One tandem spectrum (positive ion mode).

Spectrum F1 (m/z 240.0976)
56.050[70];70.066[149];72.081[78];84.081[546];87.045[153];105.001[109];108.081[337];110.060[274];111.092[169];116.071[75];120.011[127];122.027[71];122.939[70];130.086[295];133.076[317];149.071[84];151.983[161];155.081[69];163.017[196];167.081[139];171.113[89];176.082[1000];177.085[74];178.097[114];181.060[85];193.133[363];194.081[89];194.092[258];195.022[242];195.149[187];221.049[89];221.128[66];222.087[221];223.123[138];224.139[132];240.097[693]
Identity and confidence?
C10H14N3O4+; most likely C10H13N3O4 as [M+H]+. No structure assigned. Estimated probability 0.76. The spectrum may be mixed. RT = 9.0 min Collision energy 30.
Fragment ions: 240.097 = C10H14N3O4+ precursor | 222.087 = C10H12N3O3+ (H2O lost) | 194.092 = C9H12N3O2+ (CH2O2 lost) | 181.060 = C8H9N2O3+ (C2H5NO lost) | 178.097 = C9H12N3O+ (CH2O3 lost) | 176.082 = C9H10N3O+ (CH2O2 + H2O lost) | 167.081 = C8H11N2O2+ (C2H3NO2 lost) | 155.081 = C7H11N2O2+ (C3H3NO2 lost) | 149.071 = C8H9N2O+ (C2H5NO3 lost) | 133.076 = C8H9N2+ | 130.086 = C6H12NO2+ | 116.071 = C5H10NO2+ | 111.092 = C6H11N2+ | 110.060 = C6H8NO+ | 108.081 = C7H10N+ | 87.045 = C4H7O2+ | 84.081 = C5H10N+ | 72.081 = C4H10N+ | 70.066 = C4H8N+ | 56.050 = C3H6N+

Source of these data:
Source: Mus musculus gut microbiota
MS platform: Thermo Q Exactive Orbitrap
Time: 24 h
Material: culture medium of fecal microbiota
Dose: 4 g/L
Treatment: 13C-cellulose
Method: HILIC positive mode
This injection: chromatography: HILIC; SeQuant ZIC-HILIC (150 x 2.1mm, 5um)
Study: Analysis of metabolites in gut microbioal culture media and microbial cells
